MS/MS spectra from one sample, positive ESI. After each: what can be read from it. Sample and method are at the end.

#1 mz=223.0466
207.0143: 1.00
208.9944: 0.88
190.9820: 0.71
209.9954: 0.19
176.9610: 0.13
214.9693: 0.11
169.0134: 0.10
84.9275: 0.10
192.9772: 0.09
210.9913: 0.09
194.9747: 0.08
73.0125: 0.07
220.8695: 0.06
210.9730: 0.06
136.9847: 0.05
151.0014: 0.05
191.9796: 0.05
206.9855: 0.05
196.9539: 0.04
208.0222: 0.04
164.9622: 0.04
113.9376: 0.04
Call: Reads as inorganic or metal-containing ion. A better scan would help confirm this. Confidence 0.66. Eluted at 183 s.

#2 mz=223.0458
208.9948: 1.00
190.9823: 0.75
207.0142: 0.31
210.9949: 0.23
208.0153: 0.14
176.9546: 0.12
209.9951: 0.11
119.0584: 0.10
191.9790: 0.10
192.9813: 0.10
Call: Reads as inorganic or metal-containing ion. A better scan would help confirm this. Confidence 0.71. Eluted at 275 s.

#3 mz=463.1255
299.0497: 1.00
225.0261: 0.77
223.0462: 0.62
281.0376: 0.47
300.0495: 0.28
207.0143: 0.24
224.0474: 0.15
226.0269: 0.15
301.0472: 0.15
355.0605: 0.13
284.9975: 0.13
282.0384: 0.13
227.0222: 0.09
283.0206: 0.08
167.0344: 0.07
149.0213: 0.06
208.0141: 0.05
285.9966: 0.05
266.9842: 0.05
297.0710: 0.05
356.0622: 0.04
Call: Ion formula probably C22H23O11+. This ion alone may not settle the call. Eluted at 385 s.

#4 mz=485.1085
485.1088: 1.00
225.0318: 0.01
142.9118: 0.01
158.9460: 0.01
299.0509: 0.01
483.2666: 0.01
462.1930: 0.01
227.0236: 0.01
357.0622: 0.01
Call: Ion formula probably C22H22NaO11+. A better scan would help confirm this. Eluted at 386 s.

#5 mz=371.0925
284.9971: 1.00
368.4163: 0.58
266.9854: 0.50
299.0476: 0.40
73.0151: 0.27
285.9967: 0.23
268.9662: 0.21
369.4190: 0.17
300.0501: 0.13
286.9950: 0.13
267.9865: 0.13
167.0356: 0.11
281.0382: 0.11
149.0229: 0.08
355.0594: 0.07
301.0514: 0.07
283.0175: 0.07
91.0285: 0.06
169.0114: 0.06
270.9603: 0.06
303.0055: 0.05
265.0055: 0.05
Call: Reads as iron adduct ion (FeC14H23N2O6+). A better scan would help confirm this. Confidence 0.73. Eluted at 430 s.

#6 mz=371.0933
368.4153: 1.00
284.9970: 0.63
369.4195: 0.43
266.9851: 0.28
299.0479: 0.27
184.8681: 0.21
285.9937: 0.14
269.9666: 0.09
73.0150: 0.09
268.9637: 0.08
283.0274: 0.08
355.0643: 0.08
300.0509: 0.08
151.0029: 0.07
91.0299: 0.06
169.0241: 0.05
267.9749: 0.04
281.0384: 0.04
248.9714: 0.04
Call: Reads as iron adduct ion (FeC14H23N2O6+). A better scan would help confirm this. Confidence 0.73. Eluted at 469 s.

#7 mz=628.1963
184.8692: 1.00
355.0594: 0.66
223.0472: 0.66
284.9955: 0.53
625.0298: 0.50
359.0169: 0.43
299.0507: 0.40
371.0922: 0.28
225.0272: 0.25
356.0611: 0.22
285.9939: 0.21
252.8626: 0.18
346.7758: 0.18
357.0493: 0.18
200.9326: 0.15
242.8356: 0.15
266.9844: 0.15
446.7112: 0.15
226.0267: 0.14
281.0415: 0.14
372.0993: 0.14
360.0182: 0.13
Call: Ion formula probably C27H34NO16+. This ion alone may not settle the call. Eluted at 470 s.

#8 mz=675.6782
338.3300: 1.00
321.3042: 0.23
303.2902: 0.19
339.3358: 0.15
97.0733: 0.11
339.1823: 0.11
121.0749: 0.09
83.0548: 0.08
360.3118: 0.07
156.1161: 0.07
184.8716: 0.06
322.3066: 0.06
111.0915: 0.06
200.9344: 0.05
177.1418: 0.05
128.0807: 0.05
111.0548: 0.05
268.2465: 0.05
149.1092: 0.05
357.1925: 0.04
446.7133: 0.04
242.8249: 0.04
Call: Tentative formulas, best first: C44H87N2O2+ (57% of fragment height). Eluted at 483 s.

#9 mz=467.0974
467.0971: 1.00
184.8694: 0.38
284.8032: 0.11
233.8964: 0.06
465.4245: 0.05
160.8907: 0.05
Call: Reads as inorganic or metal-containing ion. A better scan would help confirm this. Confidence 0.73. Eluted at 535 s.

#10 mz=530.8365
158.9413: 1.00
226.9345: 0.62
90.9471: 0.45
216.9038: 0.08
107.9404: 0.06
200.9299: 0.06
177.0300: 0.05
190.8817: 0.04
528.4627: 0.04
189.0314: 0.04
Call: Reads as inorganic or metal-containing ion. Confidence 0.80. Eluted at 579 s.

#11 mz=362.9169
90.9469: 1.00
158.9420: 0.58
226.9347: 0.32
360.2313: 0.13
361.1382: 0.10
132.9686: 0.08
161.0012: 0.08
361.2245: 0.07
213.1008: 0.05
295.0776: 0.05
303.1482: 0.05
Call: Reads as inorganic or metal-containing ion. Confidence 0.80. Eluted at 585 s.

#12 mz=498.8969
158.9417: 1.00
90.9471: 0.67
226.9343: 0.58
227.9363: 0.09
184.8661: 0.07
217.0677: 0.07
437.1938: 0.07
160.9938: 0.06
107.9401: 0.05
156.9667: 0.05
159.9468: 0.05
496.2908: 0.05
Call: Reads as inorganic or metal-containing ion. Confidence 0.80. Eluted at 588 s.

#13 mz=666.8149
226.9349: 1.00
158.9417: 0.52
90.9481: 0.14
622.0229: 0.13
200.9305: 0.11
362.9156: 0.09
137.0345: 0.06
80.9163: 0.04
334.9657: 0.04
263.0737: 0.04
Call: Reads as inorganic or metal-containing ion. Confidence 0.80. Eluted at 592 s.

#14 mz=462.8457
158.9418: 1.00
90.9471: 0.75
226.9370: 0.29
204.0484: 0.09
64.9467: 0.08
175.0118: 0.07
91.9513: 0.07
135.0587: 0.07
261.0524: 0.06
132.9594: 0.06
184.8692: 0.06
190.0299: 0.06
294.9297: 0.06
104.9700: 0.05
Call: Reads as inorganic or metal-containing ion. Confidence 0.80. Eluted at 593 s.

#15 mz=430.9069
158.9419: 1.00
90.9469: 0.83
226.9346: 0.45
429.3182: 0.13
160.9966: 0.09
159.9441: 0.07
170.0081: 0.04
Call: Reads as inorganic or metal-containing ion. Confidence 0.80. Eluted at 601 s.

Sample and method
Species named by the depositors: Rivulariaceae
Acquired on: maXis
Study design: Extracts and solid-phase extraction (SPE) fractions of cyanobacteria (Rivulariaceae) were analysed by LC-MS/MS for molecular networking. The runs include crude extracts, SPE fractions, methanol blanks and QC samples; no treatment comparison is designed.
This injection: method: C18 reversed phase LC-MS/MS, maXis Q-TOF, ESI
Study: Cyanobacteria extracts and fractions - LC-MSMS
